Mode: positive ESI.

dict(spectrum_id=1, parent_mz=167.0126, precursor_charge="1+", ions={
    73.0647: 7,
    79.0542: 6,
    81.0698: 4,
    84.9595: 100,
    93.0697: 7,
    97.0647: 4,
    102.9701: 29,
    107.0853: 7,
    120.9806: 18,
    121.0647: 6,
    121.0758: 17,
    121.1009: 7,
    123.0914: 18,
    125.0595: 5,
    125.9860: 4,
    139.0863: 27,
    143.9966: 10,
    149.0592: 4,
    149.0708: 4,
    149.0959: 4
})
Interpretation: Reads as inorganic or metal-containing ion. A better scan would help confirm this. (p = 0.78). tR 99 s.

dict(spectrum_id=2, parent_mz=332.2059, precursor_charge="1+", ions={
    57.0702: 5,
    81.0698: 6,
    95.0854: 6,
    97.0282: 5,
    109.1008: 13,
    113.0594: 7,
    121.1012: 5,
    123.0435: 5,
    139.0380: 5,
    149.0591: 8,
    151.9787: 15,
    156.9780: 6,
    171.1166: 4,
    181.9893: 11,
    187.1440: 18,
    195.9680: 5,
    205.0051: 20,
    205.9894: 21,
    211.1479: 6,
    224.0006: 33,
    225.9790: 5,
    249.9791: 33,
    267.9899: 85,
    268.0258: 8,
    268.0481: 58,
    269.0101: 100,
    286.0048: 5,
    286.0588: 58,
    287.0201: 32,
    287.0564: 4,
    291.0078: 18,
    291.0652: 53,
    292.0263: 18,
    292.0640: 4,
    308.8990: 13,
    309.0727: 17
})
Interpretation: Best ion formula, uncertain: C16H30NO6+. A better scan would help confirm this. Some main peaks are unassigned, so the spectrum may be mixed. tR 97 s.

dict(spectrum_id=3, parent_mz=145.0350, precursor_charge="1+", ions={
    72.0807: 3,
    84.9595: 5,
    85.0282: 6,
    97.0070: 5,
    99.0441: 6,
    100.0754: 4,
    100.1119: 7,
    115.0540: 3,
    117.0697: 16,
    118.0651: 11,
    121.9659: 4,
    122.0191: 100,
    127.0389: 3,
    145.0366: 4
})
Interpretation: Low-mass fragments fit 85.0282 C4H5O2+. No formula scored well. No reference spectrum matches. tR 104 s.

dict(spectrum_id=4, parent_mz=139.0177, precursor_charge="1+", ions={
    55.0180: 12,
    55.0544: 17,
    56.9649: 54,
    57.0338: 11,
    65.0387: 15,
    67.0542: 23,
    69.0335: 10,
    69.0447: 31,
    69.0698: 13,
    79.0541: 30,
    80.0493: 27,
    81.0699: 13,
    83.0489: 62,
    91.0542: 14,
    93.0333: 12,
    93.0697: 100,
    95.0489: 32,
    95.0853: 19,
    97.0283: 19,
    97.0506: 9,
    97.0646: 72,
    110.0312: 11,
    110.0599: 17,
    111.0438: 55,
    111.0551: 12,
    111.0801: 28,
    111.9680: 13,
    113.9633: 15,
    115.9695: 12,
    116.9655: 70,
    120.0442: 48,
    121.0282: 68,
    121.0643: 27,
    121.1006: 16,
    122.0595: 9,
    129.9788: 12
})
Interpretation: Low-mass fragments fit 65.0387 C5H5+, 57.0338 C3H5O+, 55.0544 C4H7+. No formula scored well. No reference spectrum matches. tR 94 s.

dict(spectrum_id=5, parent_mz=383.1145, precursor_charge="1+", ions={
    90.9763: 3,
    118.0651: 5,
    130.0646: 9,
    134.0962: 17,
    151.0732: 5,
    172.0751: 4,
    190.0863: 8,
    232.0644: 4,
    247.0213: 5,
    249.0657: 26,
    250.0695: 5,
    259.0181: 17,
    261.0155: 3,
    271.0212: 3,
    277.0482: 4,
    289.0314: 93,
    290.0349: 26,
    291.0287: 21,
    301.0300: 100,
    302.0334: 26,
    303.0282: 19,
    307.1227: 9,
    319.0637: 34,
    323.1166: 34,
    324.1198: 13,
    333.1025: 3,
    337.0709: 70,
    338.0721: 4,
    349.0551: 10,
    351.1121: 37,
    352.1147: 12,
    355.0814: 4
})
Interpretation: Low-mass fragments fit 134.0962 C9H12N+, 130.0646 C9H8N+. No formula scored well. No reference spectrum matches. tR 98 s.

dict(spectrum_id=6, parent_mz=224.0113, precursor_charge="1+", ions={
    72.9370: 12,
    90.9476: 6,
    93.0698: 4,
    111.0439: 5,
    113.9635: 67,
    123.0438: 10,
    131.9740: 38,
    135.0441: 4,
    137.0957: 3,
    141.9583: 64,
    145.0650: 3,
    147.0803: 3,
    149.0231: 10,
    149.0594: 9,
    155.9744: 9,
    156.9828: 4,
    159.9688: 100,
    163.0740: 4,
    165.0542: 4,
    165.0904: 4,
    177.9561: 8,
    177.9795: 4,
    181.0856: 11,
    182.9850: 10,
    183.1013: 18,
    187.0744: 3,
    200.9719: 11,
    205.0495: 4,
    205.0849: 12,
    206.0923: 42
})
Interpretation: Probably not a sample metabolite as such: iron adduct ion, FeC7H10N3O2+. (p = 0.88). tR 107 s.

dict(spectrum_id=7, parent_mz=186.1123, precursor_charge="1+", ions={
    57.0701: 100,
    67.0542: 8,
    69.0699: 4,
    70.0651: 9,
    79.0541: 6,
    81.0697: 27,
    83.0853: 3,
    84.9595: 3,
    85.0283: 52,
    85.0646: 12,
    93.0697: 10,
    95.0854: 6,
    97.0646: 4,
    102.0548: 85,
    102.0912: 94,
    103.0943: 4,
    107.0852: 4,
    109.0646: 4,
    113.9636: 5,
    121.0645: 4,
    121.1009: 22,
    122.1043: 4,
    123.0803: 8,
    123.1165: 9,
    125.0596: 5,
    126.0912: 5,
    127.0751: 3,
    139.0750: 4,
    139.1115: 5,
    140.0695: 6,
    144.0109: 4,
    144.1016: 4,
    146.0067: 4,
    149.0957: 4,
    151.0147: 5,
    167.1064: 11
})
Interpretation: C9H16NO3+; most likely C9H15NO3 as [M+H]+. No structure assigned. (p = 0.82). tR 95 s.
Assigned peaks: m/z 140.0695 C7H10NO2+ (C2H6O lost) | m/z 139.0750 C8H11O2+ (CH5NO lost) | m/z 126.0912 C7H12NO+ (C2H4O2 lost) | m/z 125.0596 C7H9O2+ (C2H7NO lost) | m/z 123.0803 C8H11O+ (CH5NO2 lost) | m/z 109.0646 C7H9O+ (C2H7NO2 lost) | m/z 102.0912 C5H12NO+ (C4H4O2 lost) | m/z 102.0548 C4H8NO2+ (C5H8O lost) | m/z 97.0646 C6H9O+ (C3H7NO2 lost) | m/z 95.0854 C7H11+ (C2H5NO3 lost) | m/z 93.0697 C7H9+ (C2H7NO3 lost) | m/z 85.0646 C5H9O+ (C4H7NO2 lost) | m/z 85.0283 C4H5O2+ (C5H11NO lost) | m/z 81.0697 C6H9+ (C3H7NO3 lost) | m/z 79.0541 C6H7+ (C3H9NO3 lost) | m/z 70.0651 C4H8N+ (C5H8O3 lost) | m/z 67.0542 C5H7+ (C4H9NO3 lost) | m/z 57.0701 C4H9+ (C5H7NO3 lost)
Ranked candidates for C9H15NO3 [M+H]+: CC(=O)CC(=O)NC(=O)CC(C)C (in silico): 7% | 2-methyl-N-(3-oxobutanoyl)butanamide, CCC(C)C(=O)NC(=O)CC(C)=O: 6% | N-(3-oxobutanoyl)pentanamide, CCCCC(=O)NC(=O)CC(C)=O: 4% | other: 83%

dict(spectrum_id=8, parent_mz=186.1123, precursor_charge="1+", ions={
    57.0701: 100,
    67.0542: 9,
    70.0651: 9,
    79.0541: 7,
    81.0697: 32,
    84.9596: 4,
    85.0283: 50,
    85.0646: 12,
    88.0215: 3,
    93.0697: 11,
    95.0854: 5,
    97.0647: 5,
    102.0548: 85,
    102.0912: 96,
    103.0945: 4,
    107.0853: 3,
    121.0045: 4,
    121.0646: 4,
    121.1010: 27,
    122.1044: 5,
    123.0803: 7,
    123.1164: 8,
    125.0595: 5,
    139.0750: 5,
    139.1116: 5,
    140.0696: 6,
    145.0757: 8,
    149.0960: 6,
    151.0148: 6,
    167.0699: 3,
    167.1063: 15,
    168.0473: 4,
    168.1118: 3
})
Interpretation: C9H16NO3+; most likely C9H15NO3 as [M+H]+. No structure assigned. (p = 0.83). tR 106 s.
Assigned peaks: m/z 140.0696 C7H10NO2+ (C2H6O lost) | m/z 139.0750 C8H11O2+ (CH5NO lost) | m/z 125.0595 C7H9O2+ (C2H7NO lost) | m/z 123.0803 C8H11O+ (CH5NO2 lost) | m/z 121.0646 C8H9O+ (CH7NO2 lost) | m/z 102.0912 C5H12NO+ (C4H4O2 lost) | m/z 102.0548 C4H8NO2+ (C5H8O lost) | m/z 97.0647 C6H9O+ (C3H7NO2 lost) | m/z 95.0854 C7H11+ (C2H5NO3 lost) | m/z 93.0697 C7H9+ (C2H7NO3 lost) | m/z 85.0646 C5H9O+ (C4H7NO2 lost) | m/z 85.0283 C4H5O2+ (C5H11NO lost) | m/z 81.0697 C6H9+ (C3H7NO3 lost) | m/z 79.0541 C6H7+ (C3H9NO3 lost) | m/z 70.0651 C4H8N+ (C5H8O3 lost) | m/z 67.0542 C5H7+ (C4H9NO3 lost) | m/z 57.0701 C4H9+ (C5H7NO3 lost)
Ranked candidates for C9H15NO3 [M+H]+: CC(=O)CC(=O)NC(=O)CC(C)C (in silico): 7% | 2-methyl-N-(3-oxobutanoyl)butanamide, CCC(C)C(=O)NC(=O)CC(C)=O: 6% | N-(3-oxobutanoyl)pentanamide, CCCCC(=O)NC(=O)CC(C)=O: 4% | other: 83%

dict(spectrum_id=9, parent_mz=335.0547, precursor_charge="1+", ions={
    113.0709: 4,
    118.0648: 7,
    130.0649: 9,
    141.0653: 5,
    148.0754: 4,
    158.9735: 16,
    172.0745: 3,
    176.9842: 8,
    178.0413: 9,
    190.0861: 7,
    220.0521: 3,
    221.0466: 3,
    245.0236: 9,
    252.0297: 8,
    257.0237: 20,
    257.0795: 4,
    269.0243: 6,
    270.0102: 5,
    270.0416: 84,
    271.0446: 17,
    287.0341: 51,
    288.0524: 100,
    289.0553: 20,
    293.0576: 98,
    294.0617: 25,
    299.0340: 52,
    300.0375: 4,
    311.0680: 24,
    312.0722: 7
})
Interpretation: C13H17Cl2N2O4+; most likely C13H16Cl2N2O4 as [M+H]+. No structure assigned. tR 97 s.

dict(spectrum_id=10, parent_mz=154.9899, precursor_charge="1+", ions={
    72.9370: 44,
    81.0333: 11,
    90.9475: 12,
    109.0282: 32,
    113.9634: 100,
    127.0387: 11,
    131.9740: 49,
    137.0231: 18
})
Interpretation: Probably not a sample metabolite as such: iron adduct ion, FeC4H7N2O+. (p = 0.93). tR 96 s.

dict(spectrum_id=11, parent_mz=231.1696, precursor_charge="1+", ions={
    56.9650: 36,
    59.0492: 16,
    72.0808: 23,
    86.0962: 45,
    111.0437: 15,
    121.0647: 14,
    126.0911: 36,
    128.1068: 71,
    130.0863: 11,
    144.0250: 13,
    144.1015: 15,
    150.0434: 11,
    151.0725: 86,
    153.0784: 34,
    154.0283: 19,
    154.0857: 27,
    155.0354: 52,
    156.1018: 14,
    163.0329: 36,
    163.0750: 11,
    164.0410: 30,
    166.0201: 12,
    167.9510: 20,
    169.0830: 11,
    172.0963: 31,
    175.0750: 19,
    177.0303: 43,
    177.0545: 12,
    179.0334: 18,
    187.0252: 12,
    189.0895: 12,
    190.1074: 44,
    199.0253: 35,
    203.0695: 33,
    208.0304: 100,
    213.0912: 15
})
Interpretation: The ion is C11H23N2O3+. A better scan would help confirm this. Some main peaks are unassigned, so the spectrum may be mixed. tR 98 s.

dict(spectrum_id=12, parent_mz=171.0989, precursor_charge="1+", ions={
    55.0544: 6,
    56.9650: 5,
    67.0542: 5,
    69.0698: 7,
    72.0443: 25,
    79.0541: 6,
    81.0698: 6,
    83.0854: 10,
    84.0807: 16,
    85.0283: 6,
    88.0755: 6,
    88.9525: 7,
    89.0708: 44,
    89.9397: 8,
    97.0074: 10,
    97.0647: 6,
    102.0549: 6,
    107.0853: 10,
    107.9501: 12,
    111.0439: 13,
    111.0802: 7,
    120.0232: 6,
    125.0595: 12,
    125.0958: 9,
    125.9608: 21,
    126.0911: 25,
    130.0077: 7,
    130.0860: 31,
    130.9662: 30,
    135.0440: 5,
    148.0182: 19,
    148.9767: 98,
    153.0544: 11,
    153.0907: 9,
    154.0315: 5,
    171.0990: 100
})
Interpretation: Low-mass fragments fit 130.0860 C6H12NO2+, 126.0911 C7H12NO+, 125.0595 C7H9O2+, 111.0439 C6H7O2+, 102.0549 C4H8NO2+, 97.0647 C6H9O+. No formula scored well. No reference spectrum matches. tR 101 s.

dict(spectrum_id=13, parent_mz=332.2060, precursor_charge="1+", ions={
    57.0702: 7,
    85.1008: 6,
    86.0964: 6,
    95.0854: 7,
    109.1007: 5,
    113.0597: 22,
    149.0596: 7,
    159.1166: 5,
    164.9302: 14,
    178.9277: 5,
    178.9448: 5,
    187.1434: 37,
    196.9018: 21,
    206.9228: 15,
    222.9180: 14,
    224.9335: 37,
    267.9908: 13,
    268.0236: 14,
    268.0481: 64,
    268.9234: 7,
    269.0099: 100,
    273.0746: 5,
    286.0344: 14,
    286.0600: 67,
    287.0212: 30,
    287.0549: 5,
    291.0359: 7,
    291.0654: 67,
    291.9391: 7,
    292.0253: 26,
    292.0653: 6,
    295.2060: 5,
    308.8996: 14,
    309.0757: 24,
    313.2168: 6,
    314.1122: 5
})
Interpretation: Best ion formula, uncertain: C16H30NO6+. A better scan would help confirm this. Some main peaks are unassigned, so the spectrum may be mixed. tR 107 s.

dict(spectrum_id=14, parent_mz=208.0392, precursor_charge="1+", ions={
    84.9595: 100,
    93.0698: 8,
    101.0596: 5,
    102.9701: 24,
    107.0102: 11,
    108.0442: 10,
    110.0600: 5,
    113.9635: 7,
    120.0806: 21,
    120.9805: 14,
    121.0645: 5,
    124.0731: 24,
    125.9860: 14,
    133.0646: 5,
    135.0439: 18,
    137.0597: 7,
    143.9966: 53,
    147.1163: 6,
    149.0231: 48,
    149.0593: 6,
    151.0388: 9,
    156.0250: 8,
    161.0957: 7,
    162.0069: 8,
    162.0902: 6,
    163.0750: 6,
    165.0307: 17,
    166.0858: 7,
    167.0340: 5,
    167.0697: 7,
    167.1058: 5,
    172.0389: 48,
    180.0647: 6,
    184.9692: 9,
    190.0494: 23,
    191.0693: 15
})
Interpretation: No formula scored well. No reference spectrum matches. tR 100 s.

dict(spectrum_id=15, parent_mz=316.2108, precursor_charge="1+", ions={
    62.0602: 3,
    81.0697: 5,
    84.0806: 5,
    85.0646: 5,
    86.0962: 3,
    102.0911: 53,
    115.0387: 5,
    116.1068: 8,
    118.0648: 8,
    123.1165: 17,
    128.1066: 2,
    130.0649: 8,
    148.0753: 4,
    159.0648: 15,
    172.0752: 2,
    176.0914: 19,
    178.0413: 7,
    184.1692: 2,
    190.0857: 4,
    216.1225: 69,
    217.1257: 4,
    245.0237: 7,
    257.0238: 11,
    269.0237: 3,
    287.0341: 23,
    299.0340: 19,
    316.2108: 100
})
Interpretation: [M+H]+ of C16H29NO5; a weak lead is COC(=O)CCC(=O)OCCN1C(C)(C)CC(O)CC1(C)C or something close to it. (p = 0.51). tR 97 s.
Assigned peaks: m/z 316.2108 precursor | m/z 216.1225 C10H18NO4+ (C6H12O lost) | m/z 176.0914 C7H14NO4+ (C9H16O lost) | m/z 159.0648 C7H11O4+ (C9H19NO lost) | m/z 148.0753 C9H10NO+ (C7H20O4 lost) | m/z 130.0649 C9H8N+ (C7H22O5 lost) | m/z 123.1165 C9H15+ (C7H15NO5 lost) | m/z 118.0648 C8H8N+ (C8H22O5 lost) | m/z 116.1068 C6H14NO+ | m/z 115.0387 C5H7O3+ | m/z 102.0911 C5H12NO+ | m/z 85.0646 C5H9O+ | m/z 84.0806 C5H10N+ | m/z 81.0697 C6H9+
Ranked candidates for C16H29NO5 [M+H]+: COC(=O)CCC(=O)OCCN1C(C)(C)CC(O)CC1(C)C: 28% | C=C(CC(=O)OC)OOCCN1C(C)(C)CC(O)CC1(C)C: 12% | COC(=O)CCC(=O)OCCN1C(C)(C)CCC(O)C1(C)C: 5% | other: 55%

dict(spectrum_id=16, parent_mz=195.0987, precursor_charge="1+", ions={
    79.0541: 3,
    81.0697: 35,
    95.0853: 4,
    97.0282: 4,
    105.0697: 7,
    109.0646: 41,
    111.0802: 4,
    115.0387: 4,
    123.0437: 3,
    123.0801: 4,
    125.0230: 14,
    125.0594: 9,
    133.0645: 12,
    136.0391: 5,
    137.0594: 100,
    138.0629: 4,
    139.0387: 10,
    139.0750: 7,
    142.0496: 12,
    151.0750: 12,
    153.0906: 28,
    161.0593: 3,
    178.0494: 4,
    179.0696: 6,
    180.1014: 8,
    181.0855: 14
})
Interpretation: C9H16NaO3+; most likely C9H16O3 as [M+Na]+. No structure assigned. tR 93 s.

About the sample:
Organism or sample type: Alternaria
Acquired on: Q Exactive
Study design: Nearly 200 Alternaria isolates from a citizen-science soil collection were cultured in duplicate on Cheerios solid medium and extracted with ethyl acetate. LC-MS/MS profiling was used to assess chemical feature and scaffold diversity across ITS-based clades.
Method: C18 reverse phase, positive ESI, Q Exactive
Time: 3 weeks
Material: fungal culture extract
Extract: ethyl acetate
Title: Chemical and Genetic Fungal Diversity
Keywords: LCMS, ALTERNARIA
Accession: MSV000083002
